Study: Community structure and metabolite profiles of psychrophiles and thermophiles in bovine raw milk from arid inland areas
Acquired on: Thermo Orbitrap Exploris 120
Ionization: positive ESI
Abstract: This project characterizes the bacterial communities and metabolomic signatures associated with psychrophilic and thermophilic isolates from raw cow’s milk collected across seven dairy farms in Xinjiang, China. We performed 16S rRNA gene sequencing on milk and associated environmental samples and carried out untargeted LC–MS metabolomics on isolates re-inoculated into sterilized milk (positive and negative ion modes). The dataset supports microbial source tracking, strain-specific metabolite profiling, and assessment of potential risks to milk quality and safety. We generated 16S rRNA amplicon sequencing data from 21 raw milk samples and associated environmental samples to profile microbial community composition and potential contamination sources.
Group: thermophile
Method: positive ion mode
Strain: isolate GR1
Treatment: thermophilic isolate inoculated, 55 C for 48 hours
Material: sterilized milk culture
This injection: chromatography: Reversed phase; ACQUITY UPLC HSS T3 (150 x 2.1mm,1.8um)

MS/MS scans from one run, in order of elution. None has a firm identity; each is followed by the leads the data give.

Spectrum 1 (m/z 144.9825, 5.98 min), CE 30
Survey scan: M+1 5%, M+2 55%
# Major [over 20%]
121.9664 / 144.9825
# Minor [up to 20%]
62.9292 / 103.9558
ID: Likely inorganic or metal-containing ion.

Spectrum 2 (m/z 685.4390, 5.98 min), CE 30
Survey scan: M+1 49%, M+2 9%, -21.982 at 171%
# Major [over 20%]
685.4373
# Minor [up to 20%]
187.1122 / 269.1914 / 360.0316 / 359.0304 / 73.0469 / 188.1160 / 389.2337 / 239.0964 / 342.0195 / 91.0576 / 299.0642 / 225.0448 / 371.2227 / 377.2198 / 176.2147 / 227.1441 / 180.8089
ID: Likely siloxane background ion. This scan alone may not settle the call.

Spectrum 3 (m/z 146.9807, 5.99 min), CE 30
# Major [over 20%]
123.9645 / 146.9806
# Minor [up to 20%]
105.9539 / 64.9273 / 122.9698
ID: Reads as magnesium adduct ion (MgC2H4N2O2Cl+).

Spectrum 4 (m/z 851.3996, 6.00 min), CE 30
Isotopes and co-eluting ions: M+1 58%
# Major [over 20%]
437.1946 [C24H30NaO6+]
# Minor [up to 20%]
438.1960 / 184.0738 [C9H12O4+•] / 368.3527 / 573.4924
ID: Tentative composition C48H60NaO12+.

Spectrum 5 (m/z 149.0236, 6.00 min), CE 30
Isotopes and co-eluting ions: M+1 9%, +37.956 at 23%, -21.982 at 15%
# Major [over 20%]
149.0237 [precursor]
# Minor [up to 20%]
121.0287 [C7H5O2+] / 121.0392 / 126.9732 / 93.0700 / 108.0449 / 43.9359
ID: Tentative composition C8H5O3+. Possibly formed in the source.

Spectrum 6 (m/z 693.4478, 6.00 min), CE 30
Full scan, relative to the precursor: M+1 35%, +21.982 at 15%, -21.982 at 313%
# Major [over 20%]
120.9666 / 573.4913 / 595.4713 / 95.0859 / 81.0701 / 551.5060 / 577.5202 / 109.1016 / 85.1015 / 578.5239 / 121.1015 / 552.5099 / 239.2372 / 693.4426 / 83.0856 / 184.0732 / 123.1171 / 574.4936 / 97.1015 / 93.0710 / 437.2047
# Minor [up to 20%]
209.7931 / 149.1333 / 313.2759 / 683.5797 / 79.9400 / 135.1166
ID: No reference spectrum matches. Formula: undetermined. Mass differences fit H3PO4 to 595.4713. Low-mass fragments fit 149.1333 C11H17+, 123.1171 C9H15+, 121.1015 C9H13+, 109.1016 C8H13+, 97.1015 C7H13+, 95.0859 C7H11+, 85.1015 C6H13+, 83.0856 C6H11+, 81.0701 C6H9+.

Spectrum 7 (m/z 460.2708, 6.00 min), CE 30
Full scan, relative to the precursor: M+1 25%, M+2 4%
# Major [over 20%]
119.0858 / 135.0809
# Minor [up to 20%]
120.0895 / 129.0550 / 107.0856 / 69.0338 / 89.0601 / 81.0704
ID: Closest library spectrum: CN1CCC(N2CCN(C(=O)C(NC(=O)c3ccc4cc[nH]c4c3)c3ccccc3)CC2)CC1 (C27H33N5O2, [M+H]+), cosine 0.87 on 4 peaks; too weak to name it. Candidate ion formulas, none certain: C26H38NO6+ (83% of fragment height). If C26H38NO6+: fragment formulas: 135.0809 C9H11O+, 129.0550 C6H9O3+, 119.0858 C9H11+, 107.0856 C8H11+, 69.0338 C4H5O+.

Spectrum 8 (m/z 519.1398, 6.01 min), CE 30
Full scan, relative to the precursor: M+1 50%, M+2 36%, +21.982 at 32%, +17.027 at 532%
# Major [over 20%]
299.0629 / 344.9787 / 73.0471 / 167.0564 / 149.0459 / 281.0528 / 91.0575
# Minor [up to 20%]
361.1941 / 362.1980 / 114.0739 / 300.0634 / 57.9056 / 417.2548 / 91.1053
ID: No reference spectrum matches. Formula: undetermined. Low-mass fragments fit 167.0564 C6H7N4O2+, 149.0459 C6H5N4O+.

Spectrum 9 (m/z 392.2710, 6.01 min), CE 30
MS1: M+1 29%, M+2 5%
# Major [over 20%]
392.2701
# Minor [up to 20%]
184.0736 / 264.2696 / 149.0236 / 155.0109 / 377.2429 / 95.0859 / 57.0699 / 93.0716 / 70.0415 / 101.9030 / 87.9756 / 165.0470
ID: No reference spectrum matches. Formula: undetermined. Low-mass fragments fit 95.0859 C7H11+, 57.0699 C4H9+.

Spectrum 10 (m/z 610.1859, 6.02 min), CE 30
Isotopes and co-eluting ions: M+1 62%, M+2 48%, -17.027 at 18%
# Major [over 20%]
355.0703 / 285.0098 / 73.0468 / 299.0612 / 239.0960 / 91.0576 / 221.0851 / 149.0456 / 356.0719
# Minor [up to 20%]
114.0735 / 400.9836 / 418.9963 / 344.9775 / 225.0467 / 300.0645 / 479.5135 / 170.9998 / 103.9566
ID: Likely siloxane background ion.

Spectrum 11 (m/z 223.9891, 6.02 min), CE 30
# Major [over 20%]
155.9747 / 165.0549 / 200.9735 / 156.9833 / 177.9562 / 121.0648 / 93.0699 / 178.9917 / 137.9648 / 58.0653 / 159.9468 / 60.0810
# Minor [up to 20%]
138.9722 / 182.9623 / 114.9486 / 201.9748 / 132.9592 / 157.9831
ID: Likely inorganic or metal-containing ion. This scan alone may not settle the call.

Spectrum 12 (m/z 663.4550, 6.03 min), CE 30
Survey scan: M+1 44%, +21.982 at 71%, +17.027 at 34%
# Major [over 20%]
495.2665 [C30H40O4P+] / 439.2040 [C26H32O4P+] / 551.3294 [C34H48O4P+]
# Minor [up to 20%]
496.2702 / 383.1416 [C22H24O4P+] / 440.2074 / 552.3328
ID: [M+H]+ of C42H63O4P, probably Tris(2,4-di-tert-butylphenyl)phosphate, CC(C)(C)c1ccc(OP(=O)(Oc2ccc(C(C)(C)C)cc2C(C)(C)C)Oc2ccc(C(C)(C)C)cc2C(C)(C)C)c(C(C)(C)C)c1. Likely class: Organic phosphoric acids and derivatives.
Possible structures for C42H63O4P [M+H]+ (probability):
Tris(2,4-di-tert-butylphenyl)phosphate, CC(C)(C)c1ccc(OP(=O)(Oc2ccc(C(C)(C)C)cc2C(C)(C)C)Oc2ccc(C(C)(C)C)cc2C(C)(C)C)c(C(C)(C)C)c1, p=0.83
other, p=0.17

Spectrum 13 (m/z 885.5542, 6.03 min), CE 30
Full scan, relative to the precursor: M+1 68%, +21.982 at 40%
# Major [over 20%]
547.2352 [C33H31N4O4+] / 607.2557 [C35H35N4O6+] / 606.2485 [C35H34N4O6+•] / 548.2384 / 608.2602
# Minor [up to 20%]
579.2618 [C34H35N4O5+] / 857.5633 / 580.2635
ID: Likely formula C55H72N4O6 ([M+H]+, ion C55H73N4O6+). Likely class: Tetrapyrroles and derivatives.
Possible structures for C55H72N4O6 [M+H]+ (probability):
C=CC1=C(C)C2=NC1=CC1=NC(=C(CC)C1=CO)C=c1[nH]c3c(c1C)C(=O)C(C(=O)OC)C=3C1=NC(=C2)C(C)C1CCC(=O)OCC=C(C)CCCC(C)CCCC(C)CCCC(C)C, p=0.30
C=CC1=C(C)C2=NC1=CC1=NC(=CC3=NC4=C(C5=NC(=C2)C(C)C5CCC(=O)OCC=C(C)CCCC(C)CCCC(C)CCCC(C)C)C(O)(C(=O)OC)C(=O)C4=C3C)C(CC)=C1C, p=0.07
C=CC1=C2C=C3N=C(C=c4[nH]c5c(c4C)C(=O)C(C(=O)OC)C=5C4=NC(=CC(=N2)C1=CO)C(C)C4CCC(=O)OCC=C(C)CCCC(C)CCCC(C)CCCC(C)C)C(CC)=C3C, p=0.04
other, p=0.59

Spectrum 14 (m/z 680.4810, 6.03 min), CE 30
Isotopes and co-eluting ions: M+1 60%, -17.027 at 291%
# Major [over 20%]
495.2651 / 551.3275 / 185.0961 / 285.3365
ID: Tentative composition C42H67NO4P+. This scan alone may not settle the call.

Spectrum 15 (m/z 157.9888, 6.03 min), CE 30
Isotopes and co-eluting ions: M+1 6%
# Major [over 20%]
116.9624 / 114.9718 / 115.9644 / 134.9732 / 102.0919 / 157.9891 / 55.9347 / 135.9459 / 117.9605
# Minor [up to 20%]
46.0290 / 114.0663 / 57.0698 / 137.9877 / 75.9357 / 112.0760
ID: Likely inorganic or metal-containing ion.

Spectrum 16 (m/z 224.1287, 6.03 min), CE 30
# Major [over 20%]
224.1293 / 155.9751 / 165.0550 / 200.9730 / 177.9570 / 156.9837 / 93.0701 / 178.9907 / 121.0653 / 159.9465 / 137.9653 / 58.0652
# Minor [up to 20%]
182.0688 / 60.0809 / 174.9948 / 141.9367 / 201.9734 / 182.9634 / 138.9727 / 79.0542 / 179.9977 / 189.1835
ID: Tentative composition C12H18NO3+. Much of the strong signal is not assigned to this ion. The spectrum may be mixed.

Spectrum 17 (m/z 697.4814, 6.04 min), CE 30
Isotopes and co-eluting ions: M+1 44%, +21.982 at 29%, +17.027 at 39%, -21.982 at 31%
# Major [over 20%]
599.5037 [C39H67O4+] / 95.0858 [C7H11+] / 81.0700 [C6H9+] / 109.1014 [C8H13+] / 577.5195 [C37H69O4+] / 120.9664 / 337.2744 [C21H37O3+] / 121.1015 [C9H13+] / 600.5071 / 83.0857 [C6H11+] / 135.1172 [C10H15+] / 93.0699 [C7H9+] / 263.2372 [C18H31O+] / 97.1014 [C7H13+] / 123.1170 [C9H15+]
# Minor [up to 20%]
543.4766 / 107.0856 [C8H11+] / 155.0104 [C3H8O5P+] / 525.4690 [C36H61O2+] / 149.1326 [C11H17+] / 163.1487 [C12H19+] / 147.1176 [C11H15+] / 161.1330 [C12H17+] / 133.1012 [C10H13+] / 261.2227 [C18H29O+] / 119.0857 [C9H11+] / 137.1329 [C10H17+] / 578.5197
ID: A weak lead: PA 36:4, C39H69O8P, [M+H]+.

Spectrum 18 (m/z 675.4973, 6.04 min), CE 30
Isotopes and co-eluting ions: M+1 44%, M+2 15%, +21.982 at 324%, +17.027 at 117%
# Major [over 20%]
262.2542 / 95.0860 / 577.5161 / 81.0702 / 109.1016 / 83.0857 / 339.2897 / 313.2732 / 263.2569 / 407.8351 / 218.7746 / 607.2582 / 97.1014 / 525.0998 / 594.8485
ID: Ion formula C37H72O8P+; adduct and structure open. This scan alone may not settle the call.

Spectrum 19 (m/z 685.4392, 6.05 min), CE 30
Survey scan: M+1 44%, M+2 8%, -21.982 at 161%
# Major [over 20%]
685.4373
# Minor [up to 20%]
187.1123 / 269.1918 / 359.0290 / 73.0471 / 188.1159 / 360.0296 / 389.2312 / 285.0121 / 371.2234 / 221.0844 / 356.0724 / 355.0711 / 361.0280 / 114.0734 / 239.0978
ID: Likely siloxane background ion. This scan alone may not settle the call.
